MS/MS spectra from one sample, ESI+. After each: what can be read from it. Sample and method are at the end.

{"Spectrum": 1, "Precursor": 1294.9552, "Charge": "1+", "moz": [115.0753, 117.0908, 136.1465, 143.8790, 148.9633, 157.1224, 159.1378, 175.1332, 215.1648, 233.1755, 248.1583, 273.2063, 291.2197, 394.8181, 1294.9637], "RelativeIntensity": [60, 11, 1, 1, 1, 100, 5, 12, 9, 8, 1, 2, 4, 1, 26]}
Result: Tentative composition C66H136NO22+. This ion alone may not settle the call. tR 751 s.
Annotated peaks: 115.0753 C6H11O2+ | 117.0908 C6H13O2+ | 157.1224 C9H17O2+ | 159.1378 C9H19O2+ | 175.1332 C9H19O3+ | 215.1648 C12H23O3+ | 233.1755 C12H25O4+ | 1294.9637 C66H136NO22+ (precursor)

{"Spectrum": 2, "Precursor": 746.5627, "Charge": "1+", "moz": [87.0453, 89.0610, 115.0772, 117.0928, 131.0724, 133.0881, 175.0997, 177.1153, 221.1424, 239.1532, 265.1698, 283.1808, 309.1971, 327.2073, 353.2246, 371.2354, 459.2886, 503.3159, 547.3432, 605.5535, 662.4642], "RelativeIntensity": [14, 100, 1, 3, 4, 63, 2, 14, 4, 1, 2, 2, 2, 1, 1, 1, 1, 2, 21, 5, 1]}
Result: Tentative composition C37H80NO13+. A better scan would help confirm this. tR 751 s.

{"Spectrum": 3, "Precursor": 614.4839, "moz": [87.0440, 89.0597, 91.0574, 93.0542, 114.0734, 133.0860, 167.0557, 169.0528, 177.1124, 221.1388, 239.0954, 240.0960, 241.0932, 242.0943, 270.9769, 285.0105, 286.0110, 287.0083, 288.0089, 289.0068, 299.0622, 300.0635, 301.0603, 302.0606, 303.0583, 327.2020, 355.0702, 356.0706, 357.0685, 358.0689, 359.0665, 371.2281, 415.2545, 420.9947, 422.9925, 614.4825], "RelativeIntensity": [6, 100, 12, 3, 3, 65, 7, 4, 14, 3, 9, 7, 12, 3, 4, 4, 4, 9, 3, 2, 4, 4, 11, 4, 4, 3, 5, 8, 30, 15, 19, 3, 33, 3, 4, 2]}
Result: Tentative composition C31H68NO10+. tR 751 s.
Candidates for C31H64O10 [M+NH4]+, with the chance of each: CCCCCCCCCCCCCOCCOCCOCCOCCOCCOCCOCCOCCOCCO 0.18 | none of these 0.82
Annotated peaks: 87.0440 C4H7O2+ | 89.0597 C4H9O2+ | 167.0557 C5H11O6+ | 177.1124 C8H17O4+ | 415.2545 C18H39O10+ (C13H29N lost) | 614.4825 C31H68NO10+ (precursor)

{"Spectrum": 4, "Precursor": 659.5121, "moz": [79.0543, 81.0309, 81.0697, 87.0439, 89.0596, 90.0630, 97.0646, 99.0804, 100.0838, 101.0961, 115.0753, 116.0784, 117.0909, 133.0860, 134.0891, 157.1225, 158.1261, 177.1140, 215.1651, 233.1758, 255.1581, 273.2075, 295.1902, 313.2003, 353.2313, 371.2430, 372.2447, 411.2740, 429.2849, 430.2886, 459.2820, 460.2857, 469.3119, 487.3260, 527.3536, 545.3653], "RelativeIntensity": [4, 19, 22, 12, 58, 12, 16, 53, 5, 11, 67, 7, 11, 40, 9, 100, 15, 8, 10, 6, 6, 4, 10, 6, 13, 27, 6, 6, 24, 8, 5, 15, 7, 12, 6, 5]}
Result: By mass alone: 157.1225 C9H17O2+, 117.0909 C6H13O2+, 115.0753 C6H11O2+, 101.0961 C6H13O+, 99.0804 C6H11O+, 89.0596 C4H9O2+, 87.0439 C4H7O2+, 81.0697 C6H9+. Ranked ion formulas (unconfirmed): C37H71O9+, score 0.44. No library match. tR 752 s.

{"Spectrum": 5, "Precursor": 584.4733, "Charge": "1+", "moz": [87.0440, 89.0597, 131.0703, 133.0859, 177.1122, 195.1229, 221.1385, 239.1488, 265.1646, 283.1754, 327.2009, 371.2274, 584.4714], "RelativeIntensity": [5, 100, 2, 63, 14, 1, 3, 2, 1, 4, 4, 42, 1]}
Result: Tentatively CCCCCCCCCCCCCCOCCOCCOCCOCCOCCOCCOCCOCCO or a related isomer (C30H62O9, [M+NH4]+). Class: Organooxygen compounds. tR 753 s.
Candidates for C30H62O9 [M+NH4]+, with the chance of each: CCCCCCCCCCCCCCOCCOCCOCCOCCOCCOCCOCCOCCO 0.60 | none of these 0.40
Annotated peaks: 87.0440 C4H7O2+ | 89.0597 C4H9O2+ | 177.1122 C8H17O4+ | 327.2009 C14H31O8+ | 371.2274 C16H35O9+ | 584.4714 C30H66NO9+ (precursor)

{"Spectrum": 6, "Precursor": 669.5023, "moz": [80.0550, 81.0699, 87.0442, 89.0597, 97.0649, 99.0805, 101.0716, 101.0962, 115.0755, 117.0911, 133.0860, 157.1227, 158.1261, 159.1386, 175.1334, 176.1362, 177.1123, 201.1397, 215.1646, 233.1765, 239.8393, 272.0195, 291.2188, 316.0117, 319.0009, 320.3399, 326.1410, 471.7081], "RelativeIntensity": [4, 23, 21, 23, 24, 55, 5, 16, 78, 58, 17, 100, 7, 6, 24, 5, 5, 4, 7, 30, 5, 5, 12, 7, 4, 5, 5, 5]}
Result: By mass alone: 159.1386 C9H19O2+, 157.1227 C9H17O2+, 117.0911 C6H13O2+, 115.0755 C6H11O2+, 101.0962 C6H13O+, 99.0805 C6H11O+, 97.0649 C6H9O+, 89.0597 C4H9O2+, 87.0442 C4H7O2+, 81.0699 C6H9+. No formula scored well. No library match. tR 755 s.

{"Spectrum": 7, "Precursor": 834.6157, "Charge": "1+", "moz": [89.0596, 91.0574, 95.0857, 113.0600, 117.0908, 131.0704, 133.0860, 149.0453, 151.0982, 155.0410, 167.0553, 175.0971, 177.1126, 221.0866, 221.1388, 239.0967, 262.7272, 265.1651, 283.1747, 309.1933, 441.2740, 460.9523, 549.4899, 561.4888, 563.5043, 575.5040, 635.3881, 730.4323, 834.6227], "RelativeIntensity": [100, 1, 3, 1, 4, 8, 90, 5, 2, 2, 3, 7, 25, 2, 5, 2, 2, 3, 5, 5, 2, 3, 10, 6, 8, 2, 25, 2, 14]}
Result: Tentative composition C41H88NO15+. A better scan would help confirm this. tR 759 s.
Candidates for C41H84O15 [M+NH4]+, with the chance of each: CCCCCCCCCCCCCOCCOCCOCCOCCOCCOCCOCCOCCOCCOCCOCCOCCOCCOCCO 0.29 | none of these 0.71
Annotated peaks: 89.0596 C4H9O2+ | 131.0704 C6H11O3+ | 149.0453 C5H9O5+ | 175.0971 C8H15O4+ | 177.1126 C8H17O4+ | 221.1388 C10H21O5+ | 283.1747 C12H27O7+ | 834.6227 C41H88NO15+ (precursor)

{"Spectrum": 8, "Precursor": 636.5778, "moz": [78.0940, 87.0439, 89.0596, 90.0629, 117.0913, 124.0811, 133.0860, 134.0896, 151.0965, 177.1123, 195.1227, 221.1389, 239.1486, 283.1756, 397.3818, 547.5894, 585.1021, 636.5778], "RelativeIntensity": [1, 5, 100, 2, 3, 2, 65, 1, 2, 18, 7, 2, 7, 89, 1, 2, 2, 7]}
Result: Tentative composition C36H78NO7+. tR 759 s.
Candidates for C36H74O7 [M+NH4]+, with the chance of each: CCCCCCCCCCCCOCCOCCOCCOCCOCCOCCOCCCCCCCCCCCC 0.09 | CCCCCCCCCCCCCCCCCCCCCCCCOCCOCCOCCOCCOCCOCCO (in silico) 0.08 | none of these 0.83
Annotated peaks: 87.0439 C4H7O2+ | 195.1227 C8H19O5+ | 239.1486 C10H23O6+ | 283.1756 C12H27O7+ | 636.5778 C36H78NO7+ (precursor)

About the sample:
Source: Escherichia coli
MS platform: Orbitrap ID-X
Run details: method: Orbitrap ID-X LC-MS/MS; extract: XAD resin
Title: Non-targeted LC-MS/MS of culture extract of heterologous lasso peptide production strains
